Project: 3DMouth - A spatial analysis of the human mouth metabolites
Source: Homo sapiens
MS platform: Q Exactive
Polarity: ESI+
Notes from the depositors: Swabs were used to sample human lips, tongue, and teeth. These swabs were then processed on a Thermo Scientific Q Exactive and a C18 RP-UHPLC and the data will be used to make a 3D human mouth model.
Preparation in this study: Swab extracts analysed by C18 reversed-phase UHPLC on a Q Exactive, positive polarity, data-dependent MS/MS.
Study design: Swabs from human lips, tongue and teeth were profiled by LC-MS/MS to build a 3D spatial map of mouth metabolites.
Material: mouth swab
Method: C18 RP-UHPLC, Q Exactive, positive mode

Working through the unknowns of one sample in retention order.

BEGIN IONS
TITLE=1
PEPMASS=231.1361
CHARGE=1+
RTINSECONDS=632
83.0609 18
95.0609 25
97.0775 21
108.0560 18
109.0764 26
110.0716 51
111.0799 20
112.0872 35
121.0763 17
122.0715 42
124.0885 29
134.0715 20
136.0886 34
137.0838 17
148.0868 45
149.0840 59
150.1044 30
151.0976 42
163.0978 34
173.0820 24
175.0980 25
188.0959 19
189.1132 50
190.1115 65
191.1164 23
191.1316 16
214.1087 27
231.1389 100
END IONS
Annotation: Mass differences fit NH3 to 214.1087. Low-mass fragments fit 97.0775 C5H9N2+, 95.0609 C5H7N2+, 83.0609 C4H7N2+. No confident formula. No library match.

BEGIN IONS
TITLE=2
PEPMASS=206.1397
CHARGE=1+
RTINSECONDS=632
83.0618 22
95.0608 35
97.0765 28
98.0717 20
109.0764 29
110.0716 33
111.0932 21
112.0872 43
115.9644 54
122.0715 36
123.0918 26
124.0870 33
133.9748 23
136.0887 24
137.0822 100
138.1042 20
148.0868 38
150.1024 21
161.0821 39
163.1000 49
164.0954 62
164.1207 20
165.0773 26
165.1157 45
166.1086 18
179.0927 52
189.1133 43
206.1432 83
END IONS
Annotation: Mass differences fit NH3 to 189.1133, C2H7N to 161.0821. Low-mass fragments fit 111.0932 C6H11N2+, 109.0764 C6H9N2+, 97.0765 C5H9N2+, 95.0608 C5H7N2+, 83.0618 C4H7N2+. No confident formula. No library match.

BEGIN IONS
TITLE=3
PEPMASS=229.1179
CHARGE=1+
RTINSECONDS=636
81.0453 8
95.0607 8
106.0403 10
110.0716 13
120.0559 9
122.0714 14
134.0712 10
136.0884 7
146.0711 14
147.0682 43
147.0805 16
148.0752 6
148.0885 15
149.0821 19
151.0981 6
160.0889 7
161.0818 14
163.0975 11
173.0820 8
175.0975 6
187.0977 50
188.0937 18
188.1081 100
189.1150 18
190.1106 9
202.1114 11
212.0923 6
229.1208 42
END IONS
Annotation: Low-mass fragments fit 95.0607 C5H7N2+, 81.0453 C4H5N2+. No confident formula. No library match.

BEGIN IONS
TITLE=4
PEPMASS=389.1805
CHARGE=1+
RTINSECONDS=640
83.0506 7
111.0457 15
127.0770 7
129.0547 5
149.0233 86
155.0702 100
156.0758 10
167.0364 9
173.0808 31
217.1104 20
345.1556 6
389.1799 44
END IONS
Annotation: Tentatively 1,4,7,14,17-pentaoxacyclotricosane-8,13,18,23-tetrone, O=C1CCCCC(=O)OCCOC(=O)CCCCC(=O)OCCOCCO1 (C18H28O9, [M+H]+). Confidence 0.65.
Candidates for C18H28O9 [M+H]+, with the chance of each: 1,4,7,14,17-pentaoxacyclotricosane-8,13,18,23-tetrone, O=C1CCCCC(=O)OCCOC(=O)CCCCC(=O)OCCOCCO1: 65%; not listed: 35%

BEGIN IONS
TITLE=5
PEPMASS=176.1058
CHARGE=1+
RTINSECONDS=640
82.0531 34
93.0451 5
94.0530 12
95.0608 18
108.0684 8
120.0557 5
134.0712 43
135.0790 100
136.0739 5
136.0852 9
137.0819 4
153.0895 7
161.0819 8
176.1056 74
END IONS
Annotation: Best ion formula, uncertain: C11H14NO+. A better scan would help confirm this.

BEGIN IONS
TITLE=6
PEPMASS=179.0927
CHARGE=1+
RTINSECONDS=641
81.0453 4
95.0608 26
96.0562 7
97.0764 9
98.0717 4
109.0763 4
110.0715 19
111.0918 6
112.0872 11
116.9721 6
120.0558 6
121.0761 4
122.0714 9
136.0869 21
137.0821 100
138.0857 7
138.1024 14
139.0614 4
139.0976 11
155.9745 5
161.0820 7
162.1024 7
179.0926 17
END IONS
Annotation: Mass differences fit C2H2O to 137.0821, HNCO to 136.0869. Assigned ions: 137.0821 C6H9N4+, 95.0608 C5H7N2+. Ion C8H11N4O+, likely [M+H]+ of C8H10N4O; structure open. Confidence 0.83.

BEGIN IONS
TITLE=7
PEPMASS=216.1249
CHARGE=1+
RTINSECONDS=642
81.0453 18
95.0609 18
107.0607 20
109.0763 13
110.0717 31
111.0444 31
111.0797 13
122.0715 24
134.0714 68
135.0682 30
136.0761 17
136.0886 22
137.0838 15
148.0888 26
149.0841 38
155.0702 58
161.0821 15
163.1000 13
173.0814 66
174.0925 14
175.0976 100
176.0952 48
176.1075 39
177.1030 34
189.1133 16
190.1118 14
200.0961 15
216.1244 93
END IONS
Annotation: Mass differences fit HCN to 189.1133. Best ion formula, uncertain: C11H14N5+. Another ion of the same compound would help confirm this. Confidence 0.81.

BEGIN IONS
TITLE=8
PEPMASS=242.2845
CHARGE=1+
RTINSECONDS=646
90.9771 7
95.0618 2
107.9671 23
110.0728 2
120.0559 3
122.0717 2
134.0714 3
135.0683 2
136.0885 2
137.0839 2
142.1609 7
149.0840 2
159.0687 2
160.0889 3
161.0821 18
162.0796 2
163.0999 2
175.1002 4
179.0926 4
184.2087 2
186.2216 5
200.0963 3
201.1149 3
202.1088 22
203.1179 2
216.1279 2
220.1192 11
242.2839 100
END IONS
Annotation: Mass differences fit C4H8 to 186.2216. Main product ions: 186.2216 C12H28N+, 142.1609 C9H20N+. Best ion formula, uncertain: C16H36N+.

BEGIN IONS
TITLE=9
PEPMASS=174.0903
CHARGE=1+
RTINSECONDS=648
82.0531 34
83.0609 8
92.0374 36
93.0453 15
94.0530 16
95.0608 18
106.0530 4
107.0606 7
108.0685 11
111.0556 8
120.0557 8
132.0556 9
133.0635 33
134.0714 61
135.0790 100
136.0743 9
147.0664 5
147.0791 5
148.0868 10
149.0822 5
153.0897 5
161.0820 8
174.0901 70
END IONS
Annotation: No confident formula. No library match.

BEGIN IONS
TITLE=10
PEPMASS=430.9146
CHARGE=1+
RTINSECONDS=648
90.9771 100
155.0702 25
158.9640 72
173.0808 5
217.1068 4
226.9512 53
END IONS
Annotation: Likely inorganic or metal-containing ion. Confidence 0.80.

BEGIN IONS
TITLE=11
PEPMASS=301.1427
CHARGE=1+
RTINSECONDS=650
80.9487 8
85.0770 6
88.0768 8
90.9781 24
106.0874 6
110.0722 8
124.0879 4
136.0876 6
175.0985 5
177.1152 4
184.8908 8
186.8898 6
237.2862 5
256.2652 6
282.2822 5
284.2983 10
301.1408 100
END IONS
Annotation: Low-mass fragments fit 106.0874 C4H12NO2+, 88.0768 C4H10NO+, 85.0770 C4H9N2+. No confident formula. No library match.

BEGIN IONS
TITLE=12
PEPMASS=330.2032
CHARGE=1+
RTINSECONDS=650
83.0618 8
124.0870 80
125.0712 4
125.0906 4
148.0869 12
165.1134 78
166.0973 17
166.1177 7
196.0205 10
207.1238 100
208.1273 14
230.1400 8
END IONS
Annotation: Low-mass fragments fit 83.0618 C4H7N2+. Ranked ion formulas (unconfirmed): C15H28N3O5+ (score 0.42, explains 81%). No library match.

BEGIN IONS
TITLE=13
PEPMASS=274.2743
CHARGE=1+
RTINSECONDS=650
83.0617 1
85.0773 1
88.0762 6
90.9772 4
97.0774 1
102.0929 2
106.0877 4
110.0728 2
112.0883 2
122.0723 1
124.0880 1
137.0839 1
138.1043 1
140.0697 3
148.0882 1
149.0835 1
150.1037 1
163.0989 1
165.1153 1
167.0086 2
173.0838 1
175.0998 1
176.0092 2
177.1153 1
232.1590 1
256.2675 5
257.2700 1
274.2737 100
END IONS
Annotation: Fragment formulas: 106.0877 C4H12NO2+, 102.0929 C5H12NO+, 88.0762 C4H10NO+. Best ion formula, uncertain: C16H36NO2+.

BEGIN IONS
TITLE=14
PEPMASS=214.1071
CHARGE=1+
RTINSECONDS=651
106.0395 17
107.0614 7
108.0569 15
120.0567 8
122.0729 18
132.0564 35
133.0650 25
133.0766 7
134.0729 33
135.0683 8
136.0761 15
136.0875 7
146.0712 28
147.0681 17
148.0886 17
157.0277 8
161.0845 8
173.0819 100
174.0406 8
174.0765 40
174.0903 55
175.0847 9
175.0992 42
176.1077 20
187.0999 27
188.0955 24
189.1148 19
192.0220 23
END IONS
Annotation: No confident formula. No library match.

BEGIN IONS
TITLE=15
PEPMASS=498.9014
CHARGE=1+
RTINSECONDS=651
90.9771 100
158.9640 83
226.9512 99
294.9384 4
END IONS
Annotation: Probably not a sample metabolite as such: salt cluster ion, C7H3O10F6Na6+. Confidence 0.96.

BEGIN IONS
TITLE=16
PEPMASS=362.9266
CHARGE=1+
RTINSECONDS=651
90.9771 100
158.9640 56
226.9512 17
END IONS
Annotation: Probably not a sample metabolite as such: salt cluster ion, C5H5O10Na6+. Confidence 0.94.

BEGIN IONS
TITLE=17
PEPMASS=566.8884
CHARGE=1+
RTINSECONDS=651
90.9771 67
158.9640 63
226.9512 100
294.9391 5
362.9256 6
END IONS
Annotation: Likely inorganic or metal-containing ion. Confidence 0.80.

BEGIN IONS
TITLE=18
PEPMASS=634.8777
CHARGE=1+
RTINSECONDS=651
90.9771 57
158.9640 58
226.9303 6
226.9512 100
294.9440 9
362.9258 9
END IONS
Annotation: Likely inorganic or metal-containing ion. Confidence 0.80.

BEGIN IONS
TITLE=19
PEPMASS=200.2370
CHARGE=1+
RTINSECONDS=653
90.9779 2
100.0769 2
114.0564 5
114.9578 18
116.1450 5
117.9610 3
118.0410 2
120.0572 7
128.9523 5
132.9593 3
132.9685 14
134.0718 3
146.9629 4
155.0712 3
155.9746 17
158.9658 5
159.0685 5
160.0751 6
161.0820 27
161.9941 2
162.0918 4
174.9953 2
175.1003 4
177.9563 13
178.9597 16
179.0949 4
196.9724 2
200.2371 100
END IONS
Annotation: Best ion formula, uncertain: C13H30N+. Some main peaks are unassigned, so the spectrum may be mixed.
